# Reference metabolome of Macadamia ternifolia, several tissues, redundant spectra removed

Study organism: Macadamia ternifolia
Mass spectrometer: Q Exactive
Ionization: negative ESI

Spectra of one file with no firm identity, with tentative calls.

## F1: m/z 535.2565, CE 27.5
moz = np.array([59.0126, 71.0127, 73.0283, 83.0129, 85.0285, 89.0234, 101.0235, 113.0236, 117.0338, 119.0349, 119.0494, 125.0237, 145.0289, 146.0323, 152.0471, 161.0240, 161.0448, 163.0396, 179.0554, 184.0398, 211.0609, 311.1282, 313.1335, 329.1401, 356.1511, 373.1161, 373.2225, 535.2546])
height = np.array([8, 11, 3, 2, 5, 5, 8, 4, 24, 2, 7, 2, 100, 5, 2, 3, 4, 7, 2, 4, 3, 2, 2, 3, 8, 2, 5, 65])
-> Ranked ion formulas (unconfirmed): C29H35N4O6- (score 0.12, explains 96%).

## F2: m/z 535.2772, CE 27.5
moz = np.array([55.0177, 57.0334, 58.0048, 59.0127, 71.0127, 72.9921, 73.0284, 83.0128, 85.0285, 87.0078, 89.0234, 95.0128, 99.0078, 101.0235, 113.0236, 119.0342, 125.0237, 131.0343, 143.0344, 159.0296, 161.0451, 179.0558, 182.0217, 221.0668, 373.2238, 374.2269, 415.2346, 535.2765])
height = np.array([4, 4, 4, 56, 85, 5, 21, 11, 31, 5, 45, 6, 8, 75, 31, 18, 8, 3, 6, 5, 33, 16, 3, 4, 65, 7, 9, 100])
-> Ranked ion formulas (unconfirmed): C26H39N4O8- (score 0.08, explains 91%). Mass differences fit C6H10O5 to 373.2238.

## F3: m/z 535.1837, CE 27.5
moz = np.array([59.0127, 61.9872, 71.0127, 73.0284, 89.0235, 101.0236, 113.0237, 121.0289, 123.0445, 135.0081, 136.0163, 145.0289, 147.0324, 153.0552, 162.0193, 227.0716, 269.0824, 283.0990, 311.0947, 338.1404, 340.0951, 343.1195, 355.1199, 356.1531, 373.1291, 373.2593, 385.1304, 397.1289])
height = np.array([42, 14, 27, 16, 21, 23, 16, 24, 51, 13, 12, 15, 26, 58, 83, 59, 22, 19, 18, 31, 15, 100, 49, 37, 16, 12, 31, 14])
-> Ranked ion formulas (unconfirmed): C27H27N4O8- (score 0.17, explains 100%). Mass differences fit C6H12O6 to 355.1199.

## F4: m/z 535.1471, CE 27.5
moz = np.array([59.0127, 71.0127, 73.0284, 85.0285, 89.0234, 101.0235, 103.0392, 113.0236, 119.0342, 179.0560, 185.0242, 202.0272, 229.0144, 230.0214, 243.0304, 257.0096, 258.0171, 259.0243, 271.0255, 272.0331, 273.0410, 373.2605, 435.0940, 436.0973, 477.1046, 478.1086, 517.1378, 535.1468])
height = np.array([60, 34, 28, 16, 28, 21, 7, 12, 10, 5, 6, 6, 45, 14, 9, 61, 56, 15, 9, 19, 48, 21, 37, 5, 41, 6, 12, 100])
label = ["", "", "", "", "", "", "", "", "", "C6H11O6-", "", "", "", "", "C13H7O5-", "", "", "", "", "C14H8O6-•", "C14H9O6-", "", "C20H19O11-", "", "C22H21O12- loss of C3H6O", "", "C25H25O12- loss of H2O", "precursor"]
-> Ion formula probably C25H27O13-.

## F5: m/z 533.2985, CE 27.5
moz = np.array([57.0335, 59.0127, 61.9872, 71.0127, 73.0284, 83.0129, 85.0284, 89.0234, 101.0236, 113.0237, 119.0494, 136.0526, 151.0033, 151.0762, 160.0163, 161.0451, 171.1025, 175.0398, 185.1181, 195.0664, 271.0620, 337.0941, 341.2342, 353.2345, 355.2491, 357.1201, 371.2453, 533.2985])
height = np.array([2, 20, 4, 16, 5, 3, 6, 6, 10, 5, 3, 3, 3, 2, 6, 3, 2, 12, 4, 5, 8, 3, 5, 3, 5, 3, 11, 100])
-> Ranked ion formulas (unconfirmed): C27H41N4O7- (score 0.11, explains 84%). Mass differences fit C6H10O5 to 371.2453, C6H12O6 to 353.2345.

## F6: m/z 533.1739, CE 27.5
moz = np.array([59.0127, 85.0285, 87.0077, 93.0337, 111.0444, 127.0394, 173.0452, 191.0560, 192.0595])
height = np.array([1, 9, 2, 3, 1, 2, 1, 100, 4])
label = ["", "", "", "", "", "", "", "C7H11O6-", ""]
-> Ion formula probably C19H33O17-.

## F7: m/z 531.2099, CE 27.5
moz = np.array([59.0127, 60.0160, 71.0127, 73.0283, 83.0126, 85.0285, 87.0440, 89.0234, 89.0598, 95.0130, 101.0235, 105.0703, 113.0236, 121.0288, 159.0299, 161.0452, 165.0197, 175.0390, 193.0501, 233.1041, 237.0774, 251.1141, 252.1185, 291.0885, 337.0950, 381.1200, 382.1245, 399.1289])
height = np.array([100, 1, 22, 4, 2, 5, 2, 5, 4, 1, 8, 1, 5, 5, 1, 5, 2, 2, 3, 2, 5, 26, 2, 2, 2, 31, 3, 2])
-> Ranked ion formulas (unconfirmed): C25H31N4O9- (score 0.11, explains 97%).

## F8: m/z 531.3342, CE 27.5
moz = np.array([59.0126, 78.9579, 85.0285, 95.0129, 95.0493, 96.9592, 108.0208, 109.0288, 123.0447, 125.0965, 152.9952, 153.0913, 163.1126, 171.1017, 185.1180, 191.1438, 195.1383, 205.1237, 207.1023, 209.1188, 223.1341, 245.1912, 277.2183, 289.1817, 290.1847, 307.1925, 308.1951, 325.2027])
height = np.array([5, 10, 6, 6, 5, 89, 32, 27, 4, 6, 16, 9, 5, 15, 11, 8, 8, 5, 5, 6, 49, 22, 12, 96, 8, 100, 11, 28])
label = ["", "", "", "", "", "", "", "C6H5O2-", "C7H7O2-", "C8H13O-", "", "", "C11H15O-", "", "C10H17O3-", "C13H19O-", "", "C13H17O2-", "C12H15O3-", "C12H17O3-", "C13H19O3-", "C17H25O-", "C18H29O2-", "C18H25O3-", "", "C18H27O4-", "", "C18H29O5-"]
-> Ion C31H47O7-, likely [M-H]- of C31H48O7; structure open.
